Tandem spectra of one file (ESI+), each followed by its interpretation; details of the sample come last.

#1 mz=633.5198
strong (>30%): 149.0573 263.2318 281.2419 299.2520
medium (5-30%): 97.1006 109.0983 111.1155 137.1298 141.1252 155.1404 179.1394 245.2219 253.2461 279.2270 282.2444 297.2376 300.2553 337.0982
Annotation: Low-mass fragments fit 111.1155 C8H15+, 97.1006 C7H13+. Formula: undetermined. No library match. Retention time: 6.2 min.

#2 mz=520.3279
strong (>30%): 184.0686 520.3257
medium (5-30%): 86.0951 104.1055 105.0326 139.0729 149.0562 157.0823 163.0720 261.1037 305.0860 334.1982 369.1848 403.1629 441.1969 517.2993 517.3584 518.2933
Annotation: Tentative composition C24H50NNaO7P+. What was isolated is the M+2 isotope of that ion. Retention time: 6.3 min.

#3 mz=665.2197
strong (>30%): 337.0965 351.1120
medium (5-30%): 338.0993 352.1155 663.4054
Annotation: Ranked ion formulas (unconfirmed): C35H37O13+ 0.12. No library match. Retention time: 6.4 min.

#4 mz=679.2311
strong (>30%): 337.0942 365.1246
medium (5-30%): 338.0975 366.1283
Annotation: Ranked ion formulas (unconfirmed): C43H35O8+ 0.11. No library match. Retention time: 6.6 min.

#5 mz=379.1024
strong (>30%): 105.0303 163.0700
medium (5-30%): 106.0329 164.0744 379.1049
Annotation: Ranked ion formulas (unconfirmed): C18H18F2N2O3P+ 0.22. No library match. Retention time: 6.7 min.

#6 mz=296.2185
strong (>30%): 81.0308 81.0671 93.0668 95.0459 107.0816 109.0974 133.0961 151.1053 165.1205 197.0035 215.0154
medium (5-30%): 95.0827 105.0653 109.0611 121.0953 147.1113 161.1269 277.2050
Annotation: Tentative composition C17H30NO3+. A better scan would help confirm this. Much of the strong signal is not assigned to this ion. Retention time: 6.8 min.

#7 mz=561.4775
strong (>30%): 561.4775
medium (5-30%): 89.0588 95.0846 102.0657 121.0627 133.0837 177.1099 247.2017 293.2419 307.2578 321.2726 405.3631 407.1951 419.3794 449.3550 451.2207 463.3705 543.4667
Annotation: Neutral losses: H2O to 543.4667. Low-mass fragments fit 89.0588 C4H9O2+. Commonly read as 89.0588 (polyethylene glycol unit), though other structures fit. Formula: undetermined. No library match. Retention time: 6.9 min.

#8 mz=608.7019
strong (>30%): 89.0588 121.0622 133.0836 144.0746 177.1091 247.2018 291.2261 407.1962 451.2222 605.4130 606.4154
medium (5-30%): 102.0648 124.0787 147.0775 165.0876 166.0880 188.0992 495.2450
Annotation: Low-mass fragments fit 102.0648 C3H8N3O+, 89.0588 C4H9O2+. Commonly read as 89.0588 (polyethylene glycol unit), though other structures fit. Formula: undetermined. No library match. Retention time: 6.9 min.

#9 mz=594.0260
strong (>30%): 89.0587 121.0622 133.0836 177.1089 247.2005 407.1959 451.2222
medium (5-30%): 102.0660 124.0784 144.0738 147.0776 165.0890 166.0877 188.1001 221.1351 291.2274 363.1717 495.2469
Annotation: Low-mass fragments fit 89.0587 C4H9O2+. Commonly read as 89.0587 (polyethylene glycol unit), though other structures fit. Formula: undetermined. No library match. Retention time: 6.9 min.

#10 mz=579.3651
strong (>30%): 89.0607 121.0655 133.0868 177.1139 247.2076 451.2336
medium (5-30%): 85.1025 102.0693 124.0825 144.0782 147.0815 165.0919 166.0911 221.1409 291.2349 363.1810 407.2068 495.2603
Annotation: Low-mass fragments fit 89.0607 C4H9O2+, 85.1025 C6H13+. Commonly read as 89.0607 (polyethylene glycol unit), though other structures fit. Formula: undetermined. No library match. Retention time: 6.9 min.

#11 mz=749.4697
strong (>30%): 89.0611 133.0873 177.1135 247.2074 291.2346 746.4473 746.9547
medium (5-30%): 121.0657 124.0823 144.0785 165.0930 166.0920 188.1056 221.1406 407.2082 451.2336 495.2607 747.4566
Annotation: Low-mass fragments fit 89.0611 C4H9O2+. Commonly read as 89.0611 (polyethylene glycol unit), though other structures fit. Formula: undetermined. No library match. Retention time: 6.9 min.

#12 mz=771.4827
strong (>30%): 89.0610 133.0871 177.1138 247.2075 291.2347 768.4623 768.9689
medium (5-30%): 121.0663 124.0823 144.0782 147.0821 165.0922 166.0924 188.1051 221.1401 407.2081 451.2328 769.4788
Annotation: Low-mass fragments fit 89.0610 C4H9O2+. Commonly read as 89.0610 (polyethylene glycol unit), though other structures fit. Formula: undetermined. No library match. Retention time: 6.9 min.

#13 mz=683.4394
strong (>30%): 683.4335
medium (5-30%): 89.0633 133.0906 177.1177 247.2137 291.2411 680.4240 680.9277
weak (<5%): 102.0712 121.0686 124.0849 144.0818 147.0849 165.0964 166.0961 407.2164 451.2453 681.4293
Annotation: Tentative composition C35H64NaO11+. A better scan would help confirm this. Retention time: 7.0 min.

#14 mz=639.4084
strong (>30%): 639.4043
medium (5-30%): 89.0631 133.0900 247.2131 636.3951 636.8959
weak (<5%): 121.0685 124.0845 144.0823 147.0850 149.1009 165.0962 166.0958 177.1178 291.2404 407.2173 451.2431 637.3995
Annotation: Tentative composition C33H60NaO10+. A better scan would help confirm this. Retention time: 7.0 min.

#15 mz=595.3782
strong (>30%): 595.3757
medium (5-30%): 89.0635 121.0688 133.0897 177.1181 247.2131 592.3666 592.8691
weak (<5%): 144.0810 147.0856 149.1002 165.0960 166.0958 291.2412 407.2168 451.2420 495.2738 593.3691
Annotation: Tentative composition C31H56NaO9+. A better scan would help confirm this. Retention time: 7.1 min.

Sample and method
Organism: Homo sapiens
Mass spectrometer: maXis
Preparation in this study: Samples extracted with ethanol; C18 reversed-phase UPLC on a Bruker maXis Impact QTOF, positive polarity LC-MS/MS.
Material: feces
Method: C18 RP-UPLC maXis Impact positive mode
Clinical group: healthy late preterm infant
MassIVE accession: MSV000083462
